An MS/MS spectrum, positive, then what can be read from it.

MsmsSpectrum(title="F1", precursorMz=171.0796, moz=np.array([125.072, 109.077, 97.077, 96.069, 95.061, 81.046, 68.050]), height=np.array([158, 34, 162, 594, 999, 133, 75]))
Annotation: Likely 1-methyl-5-imidazolelactic acid, Cn1cncc1CC(O)C(=O)O (C7H10N2O3, [M+H]+). Class: Azoles. Retention time: 0.3 min.
Peaks:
68.050 = C4H6N+
81.046 = C4H5N2+
95.061 = C5H7N2+
97.077 = C5H9N2+
125.072 = C6H9N2O+
Structure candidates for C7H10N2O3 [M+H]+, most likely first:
75% 1-methyl-5-imidazolelactic acid, Cn1cncc1CC(O)C(=O)O
25% not listed

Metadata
Source: Homo sapiens
MS platform: maXis
Study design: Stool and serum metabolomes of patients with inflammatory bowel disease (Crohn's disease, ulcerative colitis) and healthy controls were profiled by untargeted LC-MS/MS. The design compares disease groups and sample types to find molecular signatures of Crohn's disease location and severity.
Material: feces
Clinical group: Crohn's disease
Project: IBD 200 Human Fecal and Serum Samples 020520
